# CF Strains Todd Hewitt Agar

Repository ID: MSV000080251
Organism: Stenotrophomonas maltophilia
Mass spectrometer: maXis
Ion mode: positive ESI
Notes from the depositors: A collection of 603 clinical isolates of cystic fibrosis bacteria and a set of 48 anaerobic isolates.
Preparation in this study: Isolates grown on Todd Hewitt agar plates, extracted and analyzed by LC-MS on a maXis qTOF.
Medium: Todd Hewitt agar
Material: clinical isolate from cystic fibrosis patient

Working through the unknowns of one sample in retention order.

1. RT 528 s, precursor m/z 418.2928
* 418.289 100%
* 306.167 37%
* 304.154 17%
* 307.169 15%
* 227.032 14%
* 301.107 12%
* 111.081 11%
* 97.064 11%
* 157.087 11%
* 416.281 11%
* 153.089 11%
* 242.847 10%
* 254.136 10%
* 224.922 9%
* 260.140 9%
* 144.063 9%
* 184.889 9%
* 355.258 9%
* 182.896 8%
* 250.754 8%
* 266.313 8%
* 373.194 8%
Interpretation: Low-mass fragments fit 111.081 C7H11O+. Formula candidates: C25H40NO4+ 0.12. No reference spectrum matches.

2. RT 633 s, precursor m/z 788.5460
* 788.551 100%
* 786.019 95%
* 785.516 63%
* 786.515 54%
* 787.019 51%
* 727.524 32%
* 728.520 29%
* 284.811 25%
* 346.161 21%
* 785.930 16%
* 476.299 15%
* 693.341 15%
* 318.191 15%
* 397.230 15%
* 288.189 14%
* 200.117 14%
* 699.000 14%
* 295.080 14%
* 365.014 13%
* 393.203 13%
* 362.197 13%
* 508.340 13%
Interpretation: Mass differences fit C2H4O2 to 728.520. No confident formula. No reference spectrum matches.

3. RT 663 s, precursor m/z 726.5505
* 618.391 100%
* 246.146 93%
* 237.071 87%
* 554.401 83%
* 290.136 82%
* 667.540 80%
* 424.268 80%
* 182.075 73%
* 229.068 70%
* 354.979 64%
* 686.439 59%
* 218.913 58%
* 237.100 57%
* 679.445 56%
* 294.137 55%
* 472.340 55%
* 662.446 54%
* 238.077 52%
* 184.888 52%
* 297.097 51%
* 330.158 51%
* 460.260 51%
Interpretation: Tentative composition C41H76NO9+. This scan alone may not settle the call.

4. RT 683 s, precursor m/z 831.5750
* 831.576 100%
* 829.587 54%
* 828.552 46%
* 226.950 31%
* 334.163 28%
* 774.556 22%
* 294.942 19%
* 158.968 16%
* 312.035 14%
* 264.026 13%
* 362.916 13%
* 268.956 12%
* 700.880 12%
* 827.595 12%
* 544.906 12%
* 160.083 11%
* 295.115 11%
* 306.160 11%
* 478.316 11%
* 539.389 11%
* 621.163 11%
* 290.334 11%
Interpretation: No confident formula. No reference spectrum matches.

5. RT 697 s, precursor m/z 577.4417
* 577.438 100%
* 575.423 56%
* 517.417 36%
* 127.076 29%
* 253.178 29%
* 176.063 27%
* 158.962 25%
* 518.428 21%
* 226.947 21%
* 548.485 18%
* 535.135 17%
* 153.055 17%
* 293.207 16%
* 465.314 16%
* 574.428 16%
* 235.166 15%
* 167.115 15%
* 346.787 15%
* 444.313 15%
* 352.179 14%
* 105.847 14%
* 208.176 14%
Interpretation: Mass differences fit C2H4O2 to 517.417. Low-mass fragments fit 127.076 C7H11O2+. No confident formula. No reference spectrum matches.
